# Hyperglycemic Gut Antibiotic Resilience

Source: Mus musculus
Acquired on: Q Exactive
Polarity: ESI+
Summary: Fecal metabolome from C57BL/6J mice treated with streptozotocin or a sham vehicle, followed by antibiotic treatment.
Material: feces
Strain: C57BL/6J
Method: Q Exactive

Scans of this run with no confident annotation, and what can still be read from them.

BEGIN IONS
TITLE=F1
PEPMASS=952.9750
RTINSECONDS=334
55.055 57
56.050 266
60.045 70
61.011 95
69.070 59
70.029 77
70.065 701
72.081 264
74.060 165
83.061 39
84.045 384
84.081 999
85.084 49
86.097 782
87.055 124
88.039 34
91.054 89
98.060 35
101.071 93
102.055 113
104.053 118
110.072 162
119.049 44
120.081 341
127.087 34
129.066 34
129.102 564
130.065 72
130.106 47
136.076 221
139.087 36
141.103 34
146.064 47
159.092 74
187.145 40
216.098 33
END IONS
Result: Small ions: 86.097 C5H12N+, 84.081 C5H10N+, 70.065 C4H8N+. Commonly read as 86.097 (leucine or isoleucine immonium), 84.081 (lysine or pipecolate immonium), 70.065 (proline immonium), though other structures fit. Formula: undetermined. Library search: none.

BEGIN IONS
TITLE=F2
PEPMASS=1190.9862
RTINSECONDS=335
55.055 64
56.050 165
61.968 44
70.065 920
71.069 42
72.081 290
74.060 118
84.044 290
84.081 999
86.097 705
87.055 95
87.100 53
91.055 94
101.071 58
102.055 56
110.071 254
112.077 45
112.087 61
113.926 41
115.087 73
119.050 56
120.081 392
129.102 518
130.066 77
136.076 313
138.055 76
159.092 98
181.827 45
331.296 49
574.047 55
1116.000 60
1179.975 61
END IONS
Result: Small ions: 86.097 C5H12N+, 84.081 C5H10N+, 70.065 C4H8N+. Commonly read as 86.097 (leucine or isoleucine immonium), 84.081 (lysine or pipecolate immonium), 70.065 (proline immonium), though other structures fit. Formula: undetermined. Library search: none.

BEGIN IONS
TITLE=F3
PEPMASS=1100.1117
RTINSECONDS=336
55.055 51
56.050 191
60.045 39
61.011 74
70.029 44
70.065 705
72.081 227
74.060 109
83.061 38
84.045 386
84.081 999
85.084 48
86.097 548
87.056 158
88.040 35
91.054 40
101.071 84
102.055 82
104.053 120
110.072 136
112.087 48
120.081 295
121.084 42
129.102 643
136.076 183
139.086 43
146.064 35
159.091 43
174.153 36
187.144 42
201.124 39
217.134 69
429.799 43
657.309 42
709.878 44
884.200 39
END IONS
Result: Small ions: 129.102 C6H13N2O+, 84.081 C5H10N+, 70.065 C4H8N+. Commonly read as 84.081 (lysine or pipecolate immonium), 70.065 (proline immonium), though other structures fit. Formula: undetermined. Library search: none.

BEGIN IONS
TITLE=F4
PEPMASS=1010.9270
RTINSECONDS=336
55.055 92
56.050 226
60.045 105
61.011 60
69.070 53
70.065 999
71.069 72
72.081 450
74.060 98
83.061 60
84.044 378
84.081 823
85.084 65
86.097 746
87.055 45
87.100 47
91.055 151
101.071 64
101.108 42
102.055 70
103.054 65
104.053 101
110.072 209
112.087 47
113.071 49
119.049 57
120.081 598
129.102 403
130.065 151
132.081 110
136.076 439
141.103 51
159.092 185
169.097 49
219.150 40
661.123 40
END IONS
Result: Small ions: 86.097 C5H12N+, 84.081 C5H10N+, 70.065 C4H8N+. Commonly read as 86.097 (leucine or isoleucine immonium), 84.081 (lysine or pipecolate immonium), 70.065 (proline immonium), though other structures fit. Formula: undetermined. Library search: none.

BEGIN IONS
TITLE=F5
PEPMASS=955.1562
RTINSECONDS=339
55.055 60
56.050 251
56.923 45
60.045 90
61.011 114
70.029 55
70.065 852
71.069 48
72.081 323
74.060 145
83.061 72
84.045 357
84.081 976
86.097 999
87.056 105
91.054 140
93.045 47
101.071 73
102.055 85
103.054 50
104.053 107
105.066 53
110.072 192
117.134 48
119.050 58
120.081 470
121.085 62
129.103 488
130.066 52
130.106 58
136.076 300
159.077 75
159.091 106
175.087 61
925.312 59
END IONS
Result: Small ions: 86.097 C5H12N+, 84.081 C5H10N+, 70.065 C4H8N+. Commonly read as 86.097 (leucine or isoleucine immonium), 84.081 (lysine or pipecolate immonium), 70.065 (proline immonium), though other structures fit. Formula: undetermined. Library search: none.

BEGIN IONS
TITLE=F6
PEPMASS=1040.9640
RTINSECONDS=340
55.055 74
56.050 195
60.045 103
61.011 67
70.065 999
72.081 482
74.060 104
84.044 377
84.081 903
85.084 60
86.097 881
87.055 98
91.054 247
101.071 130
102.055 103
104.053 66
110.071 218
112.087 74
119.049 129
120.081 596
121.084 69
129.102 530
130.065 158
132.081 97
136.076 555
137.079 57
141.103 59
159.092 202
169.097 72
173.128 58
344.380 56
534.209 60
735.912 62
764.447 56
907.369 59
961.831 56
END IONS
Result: Small ions: 86.097 C5H12N+, 84.081 C5H10N+, 70.065 C4H8N+. Commonly read as 86.097 (leucine or isoleucine immonium), 84.081 (lysine or pipecolate immonium), 70.065 (proline immonium), though other structures fit. Formula: undetermined. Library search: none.

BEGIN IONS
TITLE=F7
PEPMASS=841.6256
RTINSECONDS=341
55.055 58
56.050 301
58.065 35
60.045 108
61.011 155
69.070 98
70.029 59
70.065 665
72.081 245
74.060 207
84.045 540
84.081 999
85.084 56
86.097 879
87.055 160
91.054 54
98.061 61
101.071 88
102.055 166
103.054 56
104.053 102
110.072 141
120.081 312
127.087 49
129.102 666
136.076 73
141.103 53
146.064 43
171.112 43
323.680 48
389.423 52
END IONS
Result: Small ions: 129.102 C6H13N2O+, 86.097 C5H12N+, 84.081 C5H10N+. Commonly read as 86.097 (leucine or isoleucine immonium), 84.081 (lysine or pipecolate immonium), though other structures fit. Formula: undetermined. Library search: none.

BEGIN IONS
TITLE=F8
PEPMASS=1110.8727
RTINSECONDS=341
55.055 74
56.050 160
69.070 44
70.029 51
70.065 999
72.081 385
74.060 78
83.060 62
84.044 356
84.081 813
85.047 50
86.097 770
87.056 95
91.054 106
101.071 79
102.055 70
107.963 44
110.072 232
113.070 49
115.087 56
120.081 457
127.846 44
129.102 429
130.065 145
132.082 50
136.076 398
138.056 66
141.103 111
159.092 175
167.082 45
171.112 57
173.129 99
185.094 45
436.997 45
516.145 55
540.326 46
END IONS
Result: Small ions: 86.097 C5H12N+, 84.081 C5H10N+, 70.065 C4H8N+. Commonly read as 86.097 (leucine or isoleucine immonium), 84.081 (lysine or pipecolate immonium), 70.065 (proline immonium), though other structures fit. Formula: undetermined. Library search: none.

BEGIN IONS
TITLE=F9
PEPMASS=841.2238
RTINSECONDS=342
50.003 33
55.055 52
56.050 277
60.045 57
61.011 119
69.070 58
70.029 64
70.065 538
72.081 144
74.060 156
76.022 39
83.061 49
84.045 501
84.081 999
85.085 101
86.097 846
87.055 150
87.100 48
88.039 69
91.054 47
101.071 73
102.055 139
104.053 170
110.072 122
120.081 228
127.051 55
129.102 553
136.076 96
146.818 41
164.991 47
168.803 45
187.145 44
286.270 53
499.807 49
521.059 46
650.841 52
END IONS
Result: Small ions: 129.102 C6H13N2O+, 86.097 C5H12N+, 84.081 C5H10N+. Commonly read as 86.097 (leucine or isoleucine immonium), 84.081 (lysine or pipecolate immonium), though other structures fit. Formula: undetermined. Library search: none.

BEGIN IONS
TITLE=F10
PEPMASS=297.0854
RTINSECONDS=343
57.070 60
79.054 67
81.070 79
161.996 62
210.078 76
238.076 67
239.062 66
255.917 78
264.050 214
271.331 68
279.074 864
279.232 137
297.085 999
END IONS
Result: Neutral losses: H2O to 279.074. Tentatively Flunixin, Cc1c(Nc2ncccc2C(=O)O)cccc1C(F)(F)F (C14H11F3N2O2, [M+H]+). Class: Benzene and substituted derivatives. (p = 0.57).
Candidates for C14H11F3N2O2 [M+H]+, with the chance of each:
- Flunixin, Cc1c(Nc2ncccc2C(=O)O)cccc1C(F)(F)F: 0.57
- Cc1ccc(C(F)(F)F)cc1Nc1ncccc1C(=O)O: 0.04
- something else: 0.39

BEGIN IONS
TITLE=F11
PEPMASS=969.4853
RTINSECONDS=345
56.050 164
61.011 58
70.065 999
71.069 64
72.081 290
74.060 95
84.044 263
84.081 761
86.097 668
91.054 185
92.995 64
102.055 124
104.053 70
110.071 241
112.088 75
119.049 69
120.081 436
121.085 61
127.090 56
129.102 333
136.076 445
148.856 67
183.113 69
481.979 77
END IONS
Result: Small ions: 86.097 C5H12N+, 84.081 C5H10N+, 70.065 C4H8N+. Commonly read as 86.097 (leucine or isoleucine immonium), 84.081 (lysine or pipecolate immonium), 70.065 (proline immonium), though other structures fit. Formula: undetermined. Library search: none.

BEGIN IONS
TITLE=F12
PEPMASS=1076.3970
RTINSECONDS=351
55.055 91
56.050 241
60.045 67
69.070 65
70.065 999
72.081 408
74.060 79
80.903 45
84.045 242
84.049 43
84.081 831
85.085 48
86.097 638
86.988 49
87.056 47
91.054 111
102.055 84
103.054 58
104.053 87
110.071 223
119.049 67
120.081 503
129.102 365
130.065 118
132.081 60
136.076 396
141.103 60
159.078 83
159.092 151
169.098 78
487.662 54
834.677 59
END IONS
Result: Small ions: 86.097 C5H12N+, 84.081 C5H10N+, 70.065 C4H8N+. Commonly read as 86.097 (leucine or isoleucine immonium), 84.081 (lysine or pipecolate immonium), 70.065 (proline immonium), though other structures fit. Formula: undetermined. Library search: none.

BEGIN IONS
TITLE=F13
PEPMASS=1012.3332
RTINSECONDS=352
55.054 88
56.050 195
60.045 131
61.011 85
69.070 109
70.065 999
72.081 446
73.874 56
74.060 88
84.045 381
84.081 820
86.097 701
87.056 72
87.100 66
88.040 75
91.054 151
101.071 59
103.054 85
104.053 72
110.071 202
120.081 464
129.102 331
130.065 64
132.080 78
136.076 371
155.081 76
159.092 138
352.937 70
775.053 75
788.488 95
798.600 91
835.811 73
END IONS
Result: Small ions: 86.097 C5H12N+, 84.081 C5H10N+, 70.065 C4H8N+. Commonly read as 86.097 (leucine or isoleucine immonium), 84.081 (lysine or pipecolate immonium), 70.065 (proline immonium), though other structures fit. Formula: undetermined. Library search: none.

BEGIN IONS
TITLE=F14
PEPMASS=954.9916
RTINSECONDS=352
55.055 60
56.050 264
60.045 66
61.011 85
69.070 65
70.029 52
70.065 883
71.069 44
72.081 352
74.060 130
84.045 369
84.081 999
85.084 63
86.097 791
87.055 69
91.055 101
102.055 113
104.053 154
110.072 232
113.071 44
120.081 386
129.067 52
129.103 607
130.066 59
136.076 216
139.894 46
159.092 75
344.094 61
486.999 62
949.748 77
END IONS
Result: Small ions: 86.097 C5H12N+, 84.081 C5H10N+, 70.065 C4H8N+. Commonly read as 86.097 (leucine or isoleucine immonium), 84.081 (lysine or pipecolate immonium), 70.065 (proline immonium), though other structures fit. Formula: undetermined. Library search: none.

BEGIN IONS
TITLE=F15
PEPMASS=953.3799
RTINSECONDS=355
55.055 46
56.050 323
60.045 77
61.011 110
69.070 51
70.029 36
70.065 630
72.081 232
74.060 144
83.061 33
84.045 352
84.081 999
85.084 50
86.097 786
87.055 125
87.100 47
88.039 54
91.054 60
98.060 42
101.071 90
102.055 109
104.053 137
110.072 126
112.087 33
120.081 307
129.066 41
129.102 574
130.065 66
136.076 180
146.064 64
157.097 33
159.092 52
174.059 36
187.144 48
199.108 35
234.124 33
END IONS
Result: Small ions: 86.097 C5H12N+, 84.081 C5H10N+, 70.065 C4H8N+. Commonly read as 86.097 (leucine or isoleucine immonium), 84.081 (lysine or pipecolate immonium), 70.065 (proline immonium), though other structures fit. Formula: undetermined. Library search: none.

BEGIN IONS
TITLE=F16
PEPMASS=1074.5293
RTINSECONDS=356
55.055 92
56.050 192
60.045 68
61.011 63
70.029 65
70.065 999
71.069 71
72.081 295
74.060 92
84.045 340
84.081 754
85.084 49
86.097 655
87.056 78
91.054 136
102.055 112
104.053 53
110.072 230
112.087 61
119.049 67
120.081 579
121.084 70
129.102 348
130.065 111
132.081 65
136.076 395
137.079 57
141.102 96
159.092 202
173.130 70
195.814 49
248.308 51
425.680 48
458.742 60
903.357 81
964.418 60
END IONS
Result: Small ions: 86.097 C5H12N+, 84.081 C5H10N+, 70.065 C4H8N+. Commonly read as 86.097 (leucine or isoleucine immonium), 84.081 (lysine or pipecolate immonium), 70.065 (proline immonium), though other structures fit. Formula: undetermined. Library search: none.
